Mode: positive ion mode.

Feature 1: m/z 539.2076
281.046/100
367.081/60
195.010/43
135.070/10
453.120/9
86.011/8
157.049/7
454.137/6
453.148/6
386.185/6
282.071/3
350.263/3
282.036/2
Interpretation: C24H36NaO12+; most likely C24H36O12 as [M+Na]+. No structure assigned. This scan alone may not settle the call. Retention time: 135 s.
Peaks:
157.049 C7H9O4+
195.010 C3H8NaO8+
367.081 C11H20NaO12+ loss of C13H16
Ranked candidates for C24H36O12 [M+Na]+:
CC1CC(=O)OC(C)CC(=O)OC(C)CC(=O)OC(C)CC(=O)OC(C)CC(=O)OC(C)CC(=O)O1, p=41%
CCC1OC(=O)C(CC)OC(=O)C(CC)OC(=O)C(CC)OC(=O)C(CC)OC(=O)C(CC)OC1=O, p=17%
CC1COC(=O)C(C)COC(=O)C(C)COC(=O)C(C)COC(=O)C(C)COC(=O)C(C)COC1=O (in silico), p=3%
other, p=39%

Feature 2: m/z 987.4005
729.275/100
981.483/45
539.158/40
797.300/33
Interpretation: C44H68NaO23+; most likely C44H68O23 as [M+Na]+. No structure assigned. Likely class: Carboxylic acids and derivatives. This scan alone may not settle the call. Retention time: 137 s.
Ranked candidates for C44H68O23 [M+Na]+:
CC(O)CC(=O)OC(C)CC(=O)OC(C)CC(=O)OC(C)CC(=O)OC(C)CC(=O)OC(C)CC(=O)OC(C)CC(=O)OC(C)CC(=O)OC(C)CC(=O)OC(C)CC(=O)OC(C)CC(=O)O (in silico), p=18%
other, p=82%

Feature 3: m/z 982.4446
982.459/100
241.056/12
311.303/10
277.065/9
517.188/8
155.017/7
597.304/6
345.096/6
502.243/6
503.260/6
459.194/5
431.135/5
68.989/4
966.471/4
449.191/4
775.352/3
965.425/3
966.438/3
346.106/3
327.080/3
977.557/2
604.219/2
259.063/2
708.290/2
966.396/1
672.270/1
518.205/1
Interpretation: Tentative composition C44H72NO23+. This scan alone may not settle the call. Retention time: 137 s.
Peaks:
155.017 C3H7O7+
241.056 C7H13O9+
345.096 C18H17O7+
346.106 C21H16NO4+
459.194 C32H27O3+
597.304 C27H49O14+
604.219 C26H38NO15+
672.270 C27H46NO18+
708.290 C27H50NO20+
775.352 C33H59O20+
965.425 C44H69O23+ loss of NH3

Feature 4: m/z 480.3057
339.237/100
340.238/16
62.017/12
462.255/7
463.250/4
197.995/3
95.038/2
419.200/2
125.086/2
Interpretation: Ion formula C23H47NO7P+; adduct and structure open. This scan alone may not settle the call. Retention time: 138 s.

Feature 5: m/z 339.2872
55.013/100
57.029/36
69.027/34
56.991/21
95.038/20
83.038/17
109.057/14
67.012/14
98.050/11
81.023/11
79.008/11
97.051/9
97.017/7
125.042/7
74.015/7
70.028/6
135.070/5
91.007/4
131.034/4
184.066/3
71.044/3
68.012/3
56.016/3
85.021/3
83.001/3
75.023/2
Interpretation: Ion formula C21H39O3+; adduct and structure open. This scan alone may not settle the call. Some main peaks are unassigned, so the spectrum may be mixed. Retention time: 138 s.

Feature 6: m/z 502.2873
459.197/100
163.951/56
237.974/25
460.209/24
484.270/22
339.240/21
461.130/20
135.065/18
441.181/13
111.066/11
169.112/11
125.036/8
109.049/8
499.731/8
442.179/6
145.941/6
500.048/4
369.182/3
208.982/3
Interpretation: Ion formula C23H46NNaO7P+; adduct and structure open. This scan alone may not settle the call. Retention time: 138 s.

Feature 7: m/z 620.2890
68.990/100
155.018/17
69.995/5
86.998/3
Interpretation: Tentative composition C28H46NO14+. This scan alone may not settle the call. Some main peaks are unassigned, so the spectrum may be mixed. Retention time: 139 s.

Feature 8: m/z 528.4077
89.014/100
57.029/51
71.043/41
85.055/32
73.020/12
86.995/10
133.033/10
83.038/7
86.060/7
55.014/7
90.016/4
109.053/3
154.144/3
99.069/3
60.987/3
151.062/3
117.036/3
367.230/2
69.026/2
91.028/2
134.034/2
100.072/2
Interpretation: Tentative composition C26H58NO9+. This scan alone may not settle the call. Some main peaks are unassigned, so the spectrum may be mixed. Retention time: 141 s.

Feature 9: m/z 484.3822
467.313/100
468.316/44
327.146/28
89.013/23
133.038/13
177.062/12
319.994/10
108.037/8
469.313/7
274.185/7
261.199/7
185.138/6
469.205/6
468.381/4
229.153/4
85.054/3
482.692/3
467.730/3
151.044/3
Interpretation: Ion formula C24H54NO8+; adduct and structure open. This scan alone may not settle the call. Retention time: 142 s.

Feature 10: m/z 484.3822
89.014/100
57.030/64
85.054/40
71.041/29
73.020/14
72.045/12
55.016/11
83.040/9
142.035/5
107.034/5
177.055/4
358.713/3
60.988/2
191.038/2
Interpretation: Tentative composition C24H54NO8+. This scan alone may not settle the call. Some main peaks are unassigned, so the spectrum may be mixed. Retention time: 142 s.

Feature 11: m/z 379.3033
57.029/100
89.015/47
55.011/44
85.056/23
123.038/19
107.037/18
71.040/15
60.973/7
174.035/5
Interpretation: Tentative composition C20H43O6+. This scan alone may not settle the call. Some main peaks are unassigned, so the spectrum may be mixed. Retention time: 144 s.

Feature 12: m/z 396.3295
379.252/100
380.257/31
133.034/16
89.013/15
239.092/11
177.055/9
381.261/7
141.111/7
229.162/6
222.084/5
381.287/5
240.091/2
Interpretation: Ion formula C20H46NO6+; adduct and structure open. This scan alone may not settle the call. Some main peaks are unassigned, so the spectrum may be mixed. Retention time: 144 s.

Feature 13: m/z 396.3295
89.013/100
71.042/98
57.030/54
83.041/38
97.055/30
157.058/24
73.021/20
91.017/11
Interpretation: Ion formula C20H46NO6+; adduct and structure open. This scan alone may not settle the call. Some main peaks are unassigned, so the spectrum may be mixed. Retention time: 144 s.

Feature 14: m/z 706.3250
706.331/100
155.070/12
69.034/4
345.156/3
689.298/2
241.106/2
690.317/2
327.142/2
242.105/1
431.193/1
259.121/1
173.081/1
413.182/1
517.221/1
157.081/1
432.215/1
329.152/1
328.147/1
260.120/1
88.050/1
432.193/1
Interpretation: Tentative composition C32H52NO16+. Retention time: 145 s.
Peaks:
69.034 C4H5O+
155.070 C8H11O3+
173.081 C8H13O4+
241.106 C12H17O5+
327.142 C16H23O7+
329.152 C23H21O2+
413.182 C20H29O9+
431.193 C20H31O10+
689.298 C32H49O16+ loss of NH3
706.331 C32H52NO16+ (precursor)

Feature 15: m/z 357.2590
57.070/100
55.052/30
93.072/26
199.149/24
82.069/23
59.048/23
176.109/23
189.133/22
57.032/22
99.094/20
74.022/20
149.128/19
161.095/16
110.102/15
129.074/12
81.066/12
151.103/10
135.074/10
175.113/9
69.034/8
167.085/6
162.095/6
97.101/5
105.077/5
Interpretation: Tentative composition C20H37O5+. This scan alone may not settle the call. Some main peaks are unassigned, so the spectrum may be mixed. Retention time: 145 s.

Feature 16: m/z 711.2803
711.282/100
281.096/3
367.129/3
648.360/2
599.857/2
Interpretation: C32H48NaO16+; most likely C32H48O16 as [M+Na]+. No structure assigned. This scan alone may not settle the call. Retention time: 146 s.
Ranked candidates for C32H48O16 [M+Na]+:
CC1CC(=O)OC(C)CC(=O)OC(C)CC(=O)OC(C)CC(=O)OC(C)CC(=O)OC(C)CC(=O)OC(C)CC(=O)OC(C)CC(=O)O1, p=41%
CCC1OC(=O)C(CC)OC(=O)C(CC)OC(=O)C(CC)OC(=O)C(CC)OC(=O)C(CC)OC(=O)C(CC)OC(=O)C(CC)OC1=O, p=7%
other, p=52%

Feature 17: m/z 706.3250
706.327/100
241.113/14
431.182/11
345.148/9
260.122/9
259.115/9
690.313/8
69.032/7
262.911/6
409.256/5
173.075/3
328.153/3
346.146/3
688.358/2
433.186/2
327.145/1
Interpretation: Tentative composition C32H52NO16+. This scan alone may not settle the call. Retention time: 146 s.
Peaks:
69.032 C4H5O+
259.115 C12H19O6+
328.153 C19H22NO4+
345.148 C23H21O3+
409.256 C23H37O6+
706.327 C32H52NO16+ (precursor)

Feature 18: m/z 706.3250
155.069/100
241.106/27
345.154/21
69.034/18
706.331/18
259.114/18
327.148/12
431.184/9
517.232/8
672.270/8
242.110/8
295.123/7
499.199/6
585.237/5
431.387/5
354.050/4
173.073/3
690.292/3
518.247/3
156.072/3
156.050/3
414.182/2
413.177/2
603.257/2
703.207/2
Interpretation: [M+NH4]+ of C32H48O16; best candidate, uncertain: CC1CC(=O)OC(C)CC(=O)OC(C)CC(=O)OC(C)CC(=O)OC(C)CC(=O)OC(C)CC(=O)OC(C)CC(=O)OC(C)CC(=O)O1. Retention time: 146 s.
Peaks:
69.034 C4H5O+
155.069 C8H11O3+
241.106 C12H17O5+
259.114 C12H19O6+
345.154 C16H25O8+
499.199 C20H35O14+
517.232 C24H37O12+ loss of C8H15NO4
585.237 C24H41O16+ loss of C8H11N
706.331 C32H52NO16+ (precursor)
Ranked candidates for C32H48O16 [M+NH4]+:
CC1CC(=O)OC(C)CC(=O)OC(C)CC(=O)OC(C)CC(=O)OC(C)CC(=O)OC(C)CC(=O)OC(C)CC(=O)OC(C)CC(=O)O1, p=64%
other, p=36%

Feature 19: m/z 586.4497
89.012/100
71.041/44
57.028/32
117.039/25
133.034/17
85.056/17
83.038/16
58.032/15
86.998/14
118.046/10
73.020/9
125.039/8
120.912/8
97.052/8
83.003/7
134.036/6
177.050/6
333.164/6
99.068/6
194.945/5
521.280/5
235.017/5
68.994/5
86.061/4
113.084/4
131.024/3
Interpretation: Ion formula C29H64NO10+; adduct and structure open. This scan alone may not settle the call. Retention time: 148 s.

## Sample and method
Organism or sample type: Antarctic bacteria
Mass spectrometer: Agilent QTOF
Study: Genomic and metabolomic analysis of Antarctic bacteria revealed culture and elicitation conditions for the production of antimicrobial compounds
